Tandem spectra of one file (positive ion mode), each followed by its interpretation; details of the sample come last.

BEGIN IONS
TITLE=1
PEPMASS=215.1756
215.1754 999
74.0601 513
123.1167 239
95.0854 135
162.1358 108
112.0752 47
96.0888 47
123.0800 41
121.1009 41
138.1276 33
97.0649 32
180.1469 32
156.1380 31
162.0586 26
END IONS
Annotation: C11H23N2O2+; most likely C11H22N2O2 as [M+H]+. No structure assigned. Observed at 2.6 min.
Chance of each structure for C11H22N2O2 [M+H]+: N-(1-hydroxy-2,2,6,6-tetramethylpiperidin-4-yl)acetamide, CC(=O)NC1CC(C)(C)N(O)C(C)(C)C1 (34%); not listed (66%)
Assigned peaks: 74.0601 = C3H8NO+; 95.0854 = C7H11+; 97.0649 = C6H9O+; 112.0752 = C6H10NO+; 121.1009 = C9H13+; 123.0800 = C8H11O+; 123.1167 = C9H15+; 138.1276 = C9H16N+; 156.1380 = C9H18NO+; 215.1754 = C11H23N2O2+ (precursor)

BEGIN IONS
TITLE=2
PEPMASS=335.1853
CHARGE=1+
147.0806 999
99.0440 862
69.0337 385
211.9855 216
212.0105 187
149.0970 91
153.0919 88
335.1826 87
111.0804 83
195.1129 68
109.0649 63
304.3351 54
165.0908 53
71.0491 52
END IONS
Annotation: Small ions: 149.0970 C10H13O+, 109.0649 C7H9O+, 99.0440 C5H7O2+, 71.0491 C4H7O+, 69.0337 C4H5O+. Ranked ion formulas (unconfirmed): C19H27O5+ (70% of fragment height). Observed at 2.8 min.

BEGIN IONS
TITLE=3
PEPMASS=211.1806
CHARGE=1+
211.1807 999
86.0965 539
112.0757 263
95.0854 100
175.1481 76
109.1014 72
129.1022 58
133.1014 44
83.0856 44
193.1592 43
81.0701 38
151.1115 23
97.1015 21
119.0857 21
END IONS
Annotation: [M+H]+ of C12H22N2O; a weak lead is N-cyclohexylpiperidine-1-carboxamide, O=C(NC1CCCCC1)N1CCCCC1 or something close to it. Observed at 2.8 min.
Chance of each structure for C12H22N2O [M+H]+: N-cyclohexylpiperidine-1-carboxamide, O=C(NC1CCCCC1)N1CCCCC1 (27%); not listed (73%)
Assigned peaks: 81.0701 = C6H9+; 83.0856 = C6H11+; 86.0965 = C5H12N+; 95.0854 = C7H11+; 109.1014 = C8H13+; 112.0757 = C6H10NO+; 129.1022 = C6H13N2O+; 133.1014 = C10H13+; 151.1115 = C10H15O+; 211.1807 = C12H23N2O+ (precursor)

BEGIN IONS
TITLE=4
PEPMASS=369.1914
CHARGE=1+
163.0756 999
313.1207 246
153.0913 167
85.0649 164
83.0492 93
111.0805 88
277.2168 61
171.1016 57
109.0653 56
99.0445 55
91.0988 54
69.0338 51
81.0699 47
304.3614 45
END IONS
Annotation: Ranked ion formulas (unconfirmed): C19H29O7+ (72% of fragment height). The first would be C19H28O7 as [M+H]+. Under C19H29O7+: peaks explained: 171.1016 C9H15O3+, 163.0756 C10H11O2+, 153.0913 C9H13O2+, 111.0805 C7H11O+, 109.0653 C7H9O+, 99.0445 C5H7O2+, 85.0649 C5H9O+, 83.0492 C5H7O+, 81.0699 C6H9+, 69.0338 C4H5O+. Observed at 2.8 min.

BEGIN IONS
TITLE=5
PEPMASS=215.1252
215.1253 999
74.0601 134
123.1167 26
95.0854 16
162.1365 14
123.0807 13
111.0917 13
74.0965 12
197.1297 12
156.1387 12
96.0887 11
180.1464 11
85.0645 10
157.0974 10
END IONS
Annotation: Small ions: 157.0974 C7H13N2O2+, 111.0917 C6H11N2+, 74.0965 C4H12N+. Ranked ion formulas (unconfirmed): C7H15N6O2+ (45% of fragment height). Observed at 2.7 min.

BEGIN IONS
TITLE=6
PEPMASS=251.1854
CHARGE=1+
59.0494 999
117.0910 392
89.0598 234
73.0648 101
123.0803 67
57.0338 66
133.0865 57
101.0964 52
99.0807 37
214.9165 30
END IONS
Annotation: [M+H]+ of C12H26O5; best candidate, uncertain: Tetrapropylene glycol, CC(O)COC(C)COC(C)COC(C)CO. Class: Organooxygen compounds. Observed at 2.6 min.
Chance of each structure for C12H26O5 [M+H]+: Tetrapropylene glycol, CC(O)COC(C)COC(C)COC(C)CO (50%); CC(O)COCC(C)OC(C)COCC(C)O (7%); 1-[2-[2-(2-hydroxypropoxy)propoxy]propoxy]propan-2-ol, CC(O)COCC(C)OCC(C)OCC(C)O (6%); 3-[3-[3-(3-hydroxypropoxy)propoxy]propoxy]propan-1-ol, OCCCOCCCOCCCOCCCO (4%); not listed (33%)
Assigned peaks: 57.0338 = C3H5O+; 59.0494 = C3H7O+; 73.0648 = C4H9O+; 89.0598 = C4H9O2+; 101.0964 = C6H13O+; 117.0910 = C6H13O2+; 123.0803 = C8H11O+; 133.0865 = C6H13O3+

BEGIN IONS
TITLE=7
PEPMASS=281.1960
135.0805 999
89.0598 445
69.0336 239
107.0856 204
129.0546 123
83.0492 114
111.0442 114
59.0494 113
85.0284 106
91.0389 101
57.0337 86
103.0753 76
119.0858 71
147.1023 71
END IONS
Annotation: Ranked ion formulas (unconfirmed): C13H29O6+ (100% of fragment height). The first would be C13H28O6 as [M+H]+. Under C13H29O6+: main product ions: 147.1023 C7H15O3+, 135.0805 C9H11O+, 129.0546 C6H9O3+, 119.0858 C9H11+, 111.0442 C6H7O2+, 107.0856 C8H11+, 103.0753 C5H11O2+, 91.0389 C3H7O3+, 89.0598 C4H9O2+, 85.0284 C4H5O2+, 83.0492 C5H7O+, 69.0336 C4H5O+, 59.0494 C3H7O+, 57.0337 C3H5O+. Observed at 2.7 min.

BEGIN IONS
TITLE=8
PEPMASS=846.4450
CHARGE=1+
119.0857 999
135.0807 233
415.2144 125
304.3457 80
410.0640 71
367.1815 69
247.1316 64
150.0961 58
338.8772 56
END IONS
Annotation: Best ion formula, uncertain: C48H64NO12+. Another ion of the same compound would help confirm this. Observed at 2.7 min.
Assigned peaks: 119.0857 = C9H11+; 135.0807 = C9H11O+; 415.2144 = C27H29NO3+•

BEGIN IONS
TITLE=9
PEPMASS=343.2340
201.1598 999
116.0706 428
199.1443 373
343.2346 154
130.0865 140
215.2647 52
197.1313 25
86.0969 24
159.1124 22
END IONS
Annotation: Ranked ion formulas (unconfirmed): C16H31N4O4+ (88% of fragment height). The first would be C16H30N4O4 as [M+H]+. Under C16H31N4O4+: peaks explained: 201.1598 C10H21N2O2+, 199.1443 C10H19N2O2+, 130.0865 C6H12NO2+, 116.0706 C5H10NO2+. Observed at 2.7 min.

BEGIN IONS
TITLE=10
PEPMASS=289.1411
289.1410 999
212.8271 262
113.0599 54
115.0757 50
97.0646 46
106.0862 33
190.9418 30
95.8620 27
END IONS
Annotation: Best ion formula, uncertain: C15H22NaO4+. This scan alone may not settle the call. Observed at 2.6 min.

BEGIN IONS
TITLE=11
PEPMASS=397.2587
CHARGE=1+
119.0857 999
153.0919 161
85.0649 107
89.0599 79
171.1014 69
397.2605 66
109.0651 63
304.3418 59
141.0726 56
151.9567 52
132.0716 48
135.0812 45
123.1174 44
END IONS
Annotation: Ranked ion formulas (unconfirmed): C22H37O6+ (76% of fragment height). The first would be C22H36O6 as [M+H]+. Under C22H37O6+: fragments: 171.1014 C9H15O3+, 153.0919 C9H13O2+, 135.0812 C9H11O+, 123.1174 C9H15+, 119.0857 C9H11+, 109.0651 C7H9O+, 85.0649 C5H9O+. Observed at 2.8 min.

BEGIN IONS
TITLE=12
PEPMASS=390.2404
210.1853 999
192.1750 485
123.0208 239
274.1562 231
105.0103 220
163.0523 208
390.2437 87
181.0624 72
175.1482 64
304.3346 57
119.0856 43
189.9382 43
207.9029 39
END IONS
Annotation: Ranked ion formulas (unconfirmed): C19H37NO5P+ (87% of fragment height). Observed at 2.7 min.

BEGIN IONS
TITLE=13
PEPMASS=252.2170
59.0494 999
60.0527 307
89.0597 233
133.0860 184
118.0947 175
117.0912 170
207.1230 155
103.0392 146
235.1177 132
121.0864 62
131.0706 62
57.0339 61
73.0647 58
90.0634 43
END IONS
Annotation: Best ion formula, uncertain: C12H30NO4+. Observed at 2.6 min.
Assigned peaks: 57.0339 = C3H5O+; 59.0494 = C3H7O+; 73.0647 = C4H9O+; 89.0597 = C4H9O2+; 103.0392 = C4H7O3+; 117.0912 = C6H13O2+; 121.0864 = C5H13O3+; 131.0706 = C6H11O3+; 133.0860 = C6H13O3+

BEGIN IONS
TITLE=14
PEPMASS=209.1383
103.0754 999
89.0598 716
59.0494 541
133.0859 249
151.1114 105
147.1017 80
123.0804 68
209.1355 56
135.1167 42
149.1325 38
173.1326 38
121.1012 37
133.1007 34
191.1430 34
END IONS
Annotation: Likely COCCOCCOCCOCCO (C9H20O5, [M+H]+). Observed at 2.7 min.
Chance of each structure for C9H20O5 [M+H]+: COCCOCCOCCOCCO (81%); not listed (19%)
Assigned peaks: 59.0494 = C3H7O+; 89.0598 = C4H9O2+; 103.0754 = C5H11O2+; 123.0804 = C8H11O+; 133.0859 = C6H13O3+; 147.1017 = C7H15O3+

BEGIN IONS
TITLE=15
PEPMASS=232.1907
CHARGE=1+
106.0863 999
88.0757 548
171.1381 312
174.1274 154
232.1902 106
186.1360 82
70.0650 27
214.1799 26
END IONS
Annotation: Likely N,N-bis(2-hydroxyethyl)octanamide, CCCCCCCC(=O)N(CCO)CCO (C12H25NO3, [M+H]+). Class: Fatty Acyls. Observed at 2.8 min.
Chance of each structure for C12H25NO3 [M+H]+: N,N-bis(2-hydroxyethyl)octanamide, CCCCCCCC(=O)N(CCO)CCO (77%); not listed (23%)
Assigned peaks: 88.0757 = C4H10NO+; 106.0863 = C4H12NO2+; 171.1381 = C10H19O2+; 232.1902 = C12H26NO3+ (precursor)

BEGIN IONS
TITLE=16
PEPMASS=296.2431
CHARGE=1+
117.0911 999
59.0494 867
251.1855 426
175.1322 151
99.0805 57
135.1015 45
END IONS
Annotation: C14H34NO5+; most likely C14H30O5 as [M+NH4]+. No structure assigned. Observed at 2.6 min.
Chance of each structure for C14H30O5 [M+NH4]+: CCOCC(C)OCC(C)OCC(C)OCC(C)O (27%); 2-[2-[2-(2-ethoxypropoxy)propoxy]propoxy]propan-1-ol, CCOC(C)COC(C)COC(C)COC(C)CO (8%); CCOCCCOCCCOCCCOCCCO (in silico) (3%); not listed (62%)
Assigned peaks: 59.0494 = C3H7O+; 99.0805 = C6H11O+; 117.0911 = C6H13O2+; 135.1015 = C6H15O3+; 251.1855 = C12H27O5+

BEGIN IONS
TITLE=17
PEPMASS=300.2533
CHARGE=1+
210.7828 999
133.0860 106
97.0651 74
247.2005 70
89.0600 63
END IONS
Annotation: Best ion formula, uncertain: C17H34NO3+. Some main peaks are unassigned, so the spectrum may be mixed. Observed at 2.7 min.

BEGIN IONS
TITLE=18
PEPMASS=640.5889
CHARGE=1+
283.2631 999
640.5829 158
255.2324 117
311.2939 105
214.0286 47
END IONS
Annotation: Best ion formula, uncertain: C39H78NO5+. Observed at 2.6 min.
Assigned peaks: 255.2324 = C16H31O2+; 283.2631 = C18H35O2+; 311.2939 = C20H39O2+; 640.5829 = C39H78NO5+ (precursor)

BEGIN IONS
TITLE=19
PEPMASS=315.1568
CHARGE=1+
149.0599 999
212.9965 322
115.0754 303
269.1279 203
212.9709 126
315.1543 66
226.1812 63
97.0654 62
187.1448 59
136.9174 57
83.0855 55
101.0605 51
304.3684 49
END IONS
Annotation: Small ions: 115.0754 C6H11O2+, 101.0605 C5H9O2+, 97.0654 C6H9O+, 83.0855 C6H11+. Observed at 2.7 min.

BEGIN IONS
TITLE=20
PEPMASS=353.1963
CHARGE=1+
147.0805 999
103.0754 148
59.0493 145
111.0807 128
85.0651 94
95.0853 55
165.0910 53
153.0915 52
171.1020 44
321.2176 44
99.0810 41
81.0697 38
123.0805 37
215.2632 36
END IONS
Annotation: C19H29O6+; most likely C19H28O6 as [M+H]+. No structure assigned. Observed at 2.8 min.
Assigned peaks: 59.0493 = C3H7O+; 85.0651 = C5H9O+; 95.0853 = C7H11+; 99.0810 = C6H11O+; 103.0754 = C5H11O2+; 111.0807 = C7H11O+; 147.0805 = C10H11O+; 153.0915 = C9H13O2+; 165.0910 = C10H13O2+; 171.1020 = C9H15O3+

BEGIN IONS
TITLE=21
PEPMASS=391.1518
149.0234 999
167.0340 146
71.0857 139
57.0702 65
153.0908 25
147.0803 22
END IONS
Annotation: C19H28KO6+; most likely C19H28O6 as [M+K]+. No structure assigned. Another ion of the same compound would help confirm this. Observed at 2.8 min.
Assigned peaks: 57.0702 = C4H9+; 71.0857 = C5H11+; 149.0234 = C8H5O3+; 167.0340 = C8H7O4+

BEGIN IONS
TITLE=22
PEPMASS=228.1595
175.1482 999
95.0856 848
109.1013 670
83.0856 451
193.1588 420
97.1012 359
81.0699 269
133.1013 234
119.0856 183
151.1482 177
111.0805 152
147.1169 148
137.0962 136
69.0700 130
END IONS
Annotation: Composition C12H22NO3+; not identified further. Observed at 2.7 min.
Assigned peaks: 69.0700 = C5H9+; 81.0699 = C6H9+; 83.0856 = C6H11+; 95.0856 = C7H11+; 97.1012 = C7H13+; 109.1013 = C8H13+; 111.0805 = C7H11O+; 119.0856 = C9H11+; 133.1013 = C10H13+; 137.0962 = C9H13O+; 147.1169 = C11H15+; 151.1482 = C11H19+

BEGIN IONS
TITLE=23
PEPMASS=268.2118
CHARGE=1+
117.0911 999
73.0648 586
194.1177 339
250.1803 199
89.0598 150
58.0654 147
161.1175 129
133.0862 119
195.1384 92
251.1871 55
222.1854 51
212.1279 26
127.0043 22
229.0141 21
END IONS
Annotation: Best ion formula, uncertain: C12H30NO5+. Another ion of the same compound would help confirm this. Observed at 2.6 min.
Assigned peaks: 73.0648 = C4H9O+; 89.0598 = C4H9O2+; 117.0911 = C6H13O2+; 133.0862 = C6H13O3+

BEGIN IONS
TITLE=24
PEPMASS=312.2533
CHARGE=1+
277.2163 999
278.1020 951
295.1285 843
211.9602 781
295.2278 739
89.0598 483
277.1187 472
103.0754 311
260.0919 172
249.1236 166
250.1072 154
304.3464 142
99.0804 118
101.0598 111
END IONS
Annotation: C18H34NO3+; most likely C18H30O3 as [M+NH4]+. No structure assigned. Observed at 2.7 min.

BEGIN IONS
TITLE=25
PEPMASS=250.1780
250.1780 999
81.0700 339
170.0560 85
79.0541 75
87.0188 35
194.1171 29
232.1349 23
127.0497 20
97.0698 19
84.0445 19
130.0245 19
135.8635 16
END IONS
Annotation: [M+Na]+ of C13H25NO2; a weak lead is 13-aminotridec-8-enoic acid, NCCCCC=CCCCCCCC(=O)O or something close to it. Class: Fatty Acyls. Another ion of the same compound would help confirm this. Observed at 2.6 min.
Assigned peaks: 79.0541 = C6H7+; 81.0700 = C6H9+; 84.0445 = C4H6NO+; 250.1780 = C13H25NNaO2+ (precursor)

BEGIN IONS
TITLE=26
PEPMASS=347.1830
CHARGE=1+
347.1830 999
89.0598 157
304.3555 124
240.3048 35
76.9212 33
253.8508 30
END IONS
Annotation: Best ion formula, uncertain: C15H32KO6+. Another ion of the same compound would help confirm this. Observed at 2.7 min.

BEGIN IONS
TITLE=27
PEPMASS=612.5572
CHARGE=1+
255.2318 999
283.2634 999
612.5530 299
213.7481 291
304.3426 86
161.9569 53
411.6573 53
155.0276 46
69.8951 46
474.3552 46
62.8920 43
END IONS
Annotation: Composition C37H74NO5+; not identified further. This scan alone may not settle the call. Observed at 2.7 min.
Assigned peaks: 255.2318 = C16H31O2+; 283.2634 = C18H35O2+; 612.5530 = C37H74NO5+ (precursor)

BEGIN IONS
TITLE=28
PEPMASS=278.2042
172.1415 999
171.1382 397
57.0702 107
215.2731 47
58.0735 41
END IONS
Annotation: Small ions: 57.0702 C4H9+. Observed at 2.7 min.

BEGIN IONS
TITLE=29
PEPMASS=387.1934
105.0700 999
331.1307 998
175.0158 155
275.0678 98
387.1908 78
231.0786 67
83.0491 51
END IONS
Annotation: Losses from the precursor: C4H8 to 331.1307. Ranked ion formulas (unconfirmed): C19H32O6P+ (97% of fragment height); C24H28NaO3+ (97% of fragment height). The first would be C19H31O6P as [M+H]+. Under C19H32O6P+: main product ions: 331.1307 C15H24O6P+, 275.0678 C11H16O6P+, 231.0786 C10H16O4P+, 175.0158 C6H8O4P+, 105.0700 C8H9+, 83.0491 C5H7O+. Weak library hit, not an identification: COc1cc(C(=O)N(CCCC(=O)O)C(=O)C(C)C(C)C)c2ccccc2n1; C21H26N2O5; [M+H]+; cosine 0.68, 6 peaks. Observed at 2.7 min.

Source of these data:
Species: Komagataella phaffii
Instrument: Q Exactive HF
Material: yeast cells lipid extract
Method: 2D HILIC-RP LC-MS/MS, positive mode, Q Exactive HF, data-dependent
Title: Komagataella phaffii lipids 2D RP HILIC
